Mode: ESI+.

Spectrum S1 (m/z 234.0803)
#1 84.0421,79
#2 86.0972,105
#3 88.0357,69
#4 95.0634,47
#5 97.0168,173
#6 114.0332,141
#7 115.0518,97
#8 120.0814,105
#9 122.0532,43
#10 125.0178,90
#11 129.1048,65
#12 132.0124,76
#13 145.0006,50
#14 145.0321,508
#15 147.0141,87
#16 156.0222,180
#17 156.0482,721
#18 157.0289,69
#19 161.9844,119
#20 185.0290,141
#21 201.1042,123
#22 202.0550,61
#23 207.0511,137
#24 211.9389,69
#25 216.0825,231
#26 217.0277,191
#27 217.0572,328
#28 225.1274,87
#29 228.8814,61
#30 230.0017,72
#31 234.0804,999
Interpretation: Low-mass fragments fit 120.0814 C8H10N+, 86.0972 C5H12N+. Elutes at 84 s.

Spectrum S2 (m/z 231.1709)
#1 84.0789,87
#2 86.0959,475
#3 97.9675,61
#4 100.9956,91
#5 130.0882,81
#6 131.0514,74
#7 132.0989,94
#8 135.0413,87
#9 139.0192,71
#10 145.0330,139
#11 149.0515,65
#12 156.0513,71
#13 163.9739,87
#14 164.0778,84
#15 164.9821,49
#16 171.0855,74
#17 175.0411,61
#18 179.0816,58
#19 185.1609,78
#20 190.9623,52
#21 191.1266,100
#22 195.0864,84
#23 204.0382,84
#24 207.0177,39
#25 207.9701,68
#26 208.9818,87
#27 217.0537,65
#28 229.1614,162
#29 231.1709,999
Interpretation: C11H23N2O3+; most likely C11H22N2O3 as [M+H]+. No structure assigned. Elutes at 87 s.

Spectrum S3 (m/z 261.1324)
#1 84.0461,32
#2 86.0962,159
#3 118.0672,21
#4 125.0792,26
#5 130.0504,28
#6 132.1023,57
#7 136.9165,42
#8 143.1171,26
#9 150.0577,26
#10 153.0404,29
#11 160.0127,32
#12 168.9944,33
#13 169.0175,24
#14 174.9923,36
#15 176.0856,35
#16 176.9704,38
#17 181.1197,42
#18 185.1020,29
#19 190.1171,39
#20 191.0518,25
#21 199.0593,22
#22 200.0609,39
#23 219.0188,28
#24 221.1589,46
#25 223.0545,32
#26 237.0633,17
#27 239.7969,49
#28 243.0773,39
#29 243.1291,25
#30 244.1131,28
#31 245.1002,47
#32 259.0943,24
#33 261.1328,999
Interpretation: Low-mass fragments fit 86.0962 C5H12N+. Often a marker: 86.0962 (leucine or isoleucine immonium); isomers are possible. Elutes at 87 s.

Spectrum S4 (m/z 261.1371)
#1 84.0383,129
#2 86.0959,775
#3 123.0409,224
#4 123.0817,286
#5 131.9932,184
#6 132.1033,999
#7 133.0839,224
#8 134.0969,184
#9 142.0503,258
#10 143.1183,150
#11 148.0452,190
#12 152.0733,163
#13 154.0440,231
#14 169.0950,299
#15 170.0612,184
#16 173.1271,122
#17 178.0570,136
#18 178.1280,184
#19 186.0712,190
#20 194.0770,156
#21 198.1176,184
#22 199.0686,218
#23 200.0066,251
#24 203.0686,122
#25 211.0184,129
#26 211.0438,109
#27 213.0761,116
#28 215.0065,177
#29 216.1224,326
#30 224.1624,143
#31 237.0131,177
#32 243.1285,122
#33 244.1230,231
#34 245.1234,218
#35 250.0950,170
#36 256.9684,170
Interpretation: Low-mass fragments fit 134.0969 C9H12N+, 86.0959 C5H12N+. Often a marker: 86.0959 (leucine or isoleucine immonium); isomers are possible. Elutes at 89 s.

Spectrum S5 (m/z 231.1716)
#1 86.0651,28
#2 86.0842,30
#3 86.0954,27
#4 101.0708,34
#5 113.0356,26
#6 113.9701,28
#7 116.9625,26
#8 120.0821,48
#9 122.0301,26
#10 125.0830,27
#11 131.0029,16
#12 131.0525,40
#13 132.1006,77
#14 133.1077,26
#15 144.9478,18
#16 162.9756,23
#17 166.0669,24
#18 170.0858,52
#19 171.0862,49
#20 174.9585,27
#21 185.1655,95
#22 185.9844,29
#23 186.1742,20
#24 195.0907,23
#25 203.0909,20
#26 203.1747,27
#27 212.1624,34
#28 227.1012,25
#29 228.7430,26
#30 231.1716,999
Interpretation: Composition C11H23N2O3+; not identified further. A better scan would help confirm this. Elutes at 92 s.

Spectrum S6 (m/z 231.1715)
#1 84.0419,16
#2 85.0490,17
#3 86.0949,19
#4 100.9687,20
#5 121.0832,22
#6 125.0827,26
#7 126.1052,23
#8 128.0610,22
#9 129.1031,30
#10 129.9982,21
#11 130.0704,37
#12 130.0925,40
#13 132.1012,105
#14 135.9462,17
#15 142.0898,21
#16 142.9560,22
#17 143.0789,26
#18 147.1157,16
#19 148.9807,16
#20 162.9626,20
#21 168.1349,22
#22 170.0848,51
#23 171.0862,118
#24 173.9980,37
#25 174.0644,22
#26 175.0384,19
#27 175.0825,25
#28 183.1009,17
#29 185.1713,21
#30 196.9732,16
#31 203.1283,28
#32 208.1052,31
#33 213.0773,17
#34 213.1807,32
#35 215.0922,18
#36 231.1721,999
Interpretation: Composition C11H23N2O3+; not identified further. A better scan would help confirm this. Elutes at 93 s.

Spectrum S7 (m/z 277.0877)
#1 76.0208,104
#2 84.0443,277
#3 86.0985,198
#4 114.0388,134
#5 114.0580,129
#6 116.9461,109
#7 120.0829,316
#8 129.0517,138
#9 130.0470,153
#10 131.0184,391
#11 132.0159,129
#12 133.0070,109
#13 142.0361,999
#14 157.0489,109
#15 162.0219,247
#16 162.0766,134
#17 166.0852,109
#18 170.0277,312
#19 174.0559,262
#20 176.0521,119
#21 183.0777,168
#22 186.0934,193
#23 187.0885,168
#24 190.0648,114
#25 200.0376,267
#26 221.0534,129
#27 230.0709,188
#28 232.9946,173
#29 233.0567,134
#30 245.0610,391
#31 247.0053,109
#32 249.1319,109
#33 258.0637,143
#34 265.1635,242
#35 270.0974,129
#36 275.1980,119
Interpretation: Losses from the precursor: CH4O to 245.0610. Elutes at 94 s.

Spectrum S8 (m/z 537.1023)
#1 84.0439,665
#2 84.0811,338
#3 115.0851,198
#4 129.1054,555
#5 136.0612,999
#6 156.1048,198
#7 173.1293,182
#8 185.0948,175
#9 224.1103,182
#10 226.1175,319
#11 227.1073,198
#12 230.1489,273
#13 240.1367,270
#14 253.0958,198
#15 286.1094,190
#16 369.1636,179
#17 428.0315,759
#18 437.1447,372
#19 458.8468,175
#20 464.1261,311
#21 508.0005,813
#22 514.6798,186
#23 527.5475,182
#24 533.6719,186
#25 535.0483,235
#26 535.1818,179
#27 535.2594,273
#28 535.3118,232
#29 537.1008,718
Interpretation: Low-mass fragments fit 84.0811 C5H10N+, 84.0439 C4H6NO+. Often a marker: 84.0811 (lysine or pipecolate immonium), 84.0439 (glutamate or glutamine fragment); isomers are possible. Elutes at 95 s.

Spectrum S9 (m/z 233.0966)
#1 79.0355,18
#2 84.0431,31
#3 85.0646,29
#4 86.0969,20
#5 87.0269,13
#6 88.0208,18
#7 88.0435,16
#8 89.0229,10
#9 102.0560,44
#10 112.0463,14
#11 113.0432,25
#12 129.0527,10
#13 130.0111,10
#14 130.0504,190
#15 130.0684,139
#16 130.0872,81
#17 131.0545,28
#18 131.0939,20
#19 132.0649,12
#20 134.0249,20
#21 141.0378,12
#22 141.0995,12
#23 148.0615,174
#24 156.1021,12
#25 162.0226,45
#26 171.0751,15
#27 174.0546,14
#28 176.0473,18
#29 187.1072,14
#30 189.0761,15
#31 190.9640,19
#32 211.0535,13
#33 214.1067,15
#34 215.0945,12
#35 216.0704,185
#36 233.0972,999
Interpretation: C9H17N2O3S+; most likely C9H16N2O3S as [M+H]+. No structure assigned. Class: Carboxylic acids and derivatives. A better scan would help confirm this. Estimated probability 0.90. Elutes at 97 s.
Peak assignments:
85.0646: C5H9O+
86.0969: C5H12N+
87.0269: C4H7S+
88.0208: C3H6NS+
89.0229: C3H5O3+
102.0560: C4H8NO2+
130.0504: C5H8NO3+
130.0684: C6H12NS+
130.0872: C6H12NO2+
132.0649: C5H10NO3+
141.0378: C7H9OS+ (loss of C2H8N2O2)
156.1021: C8H14NO2+ (loss of CH3NOS)
162.0226: C5H8NO3S+ (loss of C4H9N)
187.1072: C8H15N2O3+ (loss of CH2S)
216.0704: C9H14NO3S+ (loss of NH3)
233.0972: C9H17N2O3S+ (precursor)

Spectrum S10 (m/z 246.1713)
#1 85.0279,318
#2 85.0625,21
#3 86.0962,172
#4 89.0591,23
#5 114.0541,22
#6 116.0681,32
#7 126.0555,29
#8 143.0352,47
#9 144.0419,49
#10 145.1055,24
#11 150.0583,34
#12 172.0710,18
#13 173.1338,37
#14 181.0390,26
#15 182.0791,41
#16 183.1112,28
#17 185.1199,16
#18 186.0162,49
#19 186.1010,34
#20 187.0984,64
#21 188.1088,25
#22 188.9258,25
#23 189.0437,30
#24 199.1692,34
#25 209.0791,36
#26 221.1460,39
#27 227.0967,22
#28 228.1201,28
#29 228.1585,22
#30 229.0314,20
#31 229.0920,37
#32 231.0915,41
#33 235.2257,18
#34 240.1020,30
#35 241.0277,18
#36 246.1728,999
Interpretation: Losses from the precursor: C3H9N to 187.0984. Tentative formulas, best first: C12H24NO4+ 0.60. Top candidate: [M+H]+ of C12H23NO4. Assuming C12H24NO4+: assigned ions: 228.1585 C12H22NO3+, 126.0555 C6H8NO2+, 89.0591 C4H9O2+, 86.0962 C5H12N+, 85.0279 C4H5O2+. Elutes at 97 s.

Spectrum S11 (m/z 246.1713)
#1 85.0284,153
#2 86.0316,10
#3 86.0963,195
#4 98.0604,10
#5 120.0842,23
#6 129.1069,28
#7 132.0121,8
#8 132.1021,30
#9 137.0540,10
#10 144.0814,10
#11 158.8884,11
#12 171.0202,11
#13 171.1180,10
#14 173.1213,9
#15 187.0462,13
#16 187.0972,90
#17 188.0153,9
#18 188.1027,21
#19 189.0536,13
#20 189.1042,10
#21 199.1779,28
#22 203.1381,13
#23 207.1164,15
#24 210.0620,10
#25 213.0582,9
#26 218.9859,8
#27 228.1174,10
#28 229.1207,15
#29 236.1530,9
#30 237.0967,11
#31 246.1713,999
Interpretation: Ion formula probably C12H24NO4+. Estimated probability 0.59. Elutes at 99 s.
Peak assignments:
85.0284: C4H5O2+
86.0963: C5H12N+
98.0604: C5H8NO+
132.1021: C6H14NO2+
144.0814: C10H10N+
187.0972: C9H15O4+ (loss of C3H9N)
246.1713: C12H24NO4+ (precursor)

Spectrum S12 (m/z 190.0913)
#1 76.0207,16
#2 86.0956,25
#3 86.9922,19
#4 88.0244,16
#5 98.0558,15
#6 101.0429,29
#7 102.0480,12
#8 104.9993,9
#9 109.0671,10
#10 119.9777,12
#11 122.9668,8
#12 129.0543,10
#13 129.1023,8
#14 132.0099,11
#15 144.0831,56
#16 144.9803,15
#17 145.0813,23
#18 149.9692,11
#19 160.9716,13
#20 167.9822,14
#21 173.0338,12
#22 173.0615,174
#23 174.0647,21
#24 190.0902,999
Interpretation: Composition C8H16NO2S+; not identified further. A better scan would help confirm this. Elutes at 102 s.

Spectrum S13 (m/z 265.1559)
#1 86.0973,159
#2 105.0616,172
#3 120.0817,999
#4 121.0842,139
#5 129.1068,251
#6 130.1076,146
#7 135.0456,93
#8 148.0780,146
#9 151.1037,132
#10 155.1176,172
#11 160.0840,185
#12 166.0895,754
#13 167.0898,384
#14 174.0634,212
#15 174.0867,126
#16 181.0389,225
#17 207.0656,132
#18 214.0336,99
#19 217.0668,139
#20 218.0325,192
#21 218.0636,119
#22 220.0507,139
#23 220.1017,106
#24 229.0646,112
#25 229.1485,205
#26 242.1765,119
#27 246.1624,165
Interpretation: Low-mass fragments fit 120.0817 C8H10N+, 86.0973 C5H12N+. Often a marker: 120.0817 (phenylalanine immonium), 86.0973 (leucine or isoleucine immonium); isomers are possible. Elutes at 102 s.

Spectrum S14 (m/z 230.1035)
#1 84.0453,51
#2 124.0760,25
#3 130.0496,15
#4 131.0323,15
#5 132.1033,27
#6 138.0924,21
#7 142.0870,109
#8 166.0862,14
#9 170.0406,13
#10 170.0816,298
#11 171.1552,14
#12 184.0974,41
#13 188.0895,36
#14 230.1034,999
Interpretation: Ion formula probably C10H16NO5+. Estimated probability 0.57. Elutes at 103 s.
Peak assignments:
84.0453: C4H6NO+
124.0760: C7H10NO+
130.0496: C5H8NO3+
138.0924: C8H12NO+ (loss of C2H4O4)
142.0870: C7H12NO2+ (loss of C3H4O3)
166.0862: C9H12NO2+ (loss of CH2O2 + H2O)
170.0816: C8H12NO3+ (loss of C2H4O2)
184.0974: C9H14NO3+ (loss of CH2O2)
230.1034: C10H16NO5+ (precursor)

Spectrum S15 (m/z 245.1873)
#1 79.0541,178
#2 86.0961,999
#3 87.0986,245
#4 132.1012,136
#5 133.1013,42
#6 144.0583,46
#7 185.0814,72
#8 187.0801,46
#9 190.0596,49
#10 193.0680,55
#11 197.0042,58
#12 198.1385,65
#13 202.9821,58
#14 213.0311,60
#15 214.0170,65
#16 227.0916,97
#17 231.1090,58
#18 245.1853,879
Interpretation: C12H25N2O3+; most likely C12H24N2O3 as [M+H]+. No structure assigned. Class: Carboxylic acids and derivatives. A better scan would help confirm this. Estimated probability 0.86. Elutes at 106 s.
Peak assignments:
79.0541: C6H7+
86.0961: C5H12N+
132.1012: C6H14NO2+
133.1013: C10H13+
245.1853: C12H25N2O3+ (precursor)
Structure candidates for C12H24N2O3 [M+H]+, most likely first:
0.12 Leucylleucine, CC(C)CC(N)C(=O)NC(CC(C)C)C(=O)O
0.09 H-Leu-Ile-OH, CCC(C)C(NC(=O)C(N)CC(C)C)C(=O)O
0.03 H-Ile-Leu-OH, CCC(C)C(N)C(=O)NC(CC(C)C)C(=O)O
0.76 not listed

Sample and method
Species: Mus musculus
Instrument: maXis
Treatment: saline, no Streptococcus
Material: brain
Project: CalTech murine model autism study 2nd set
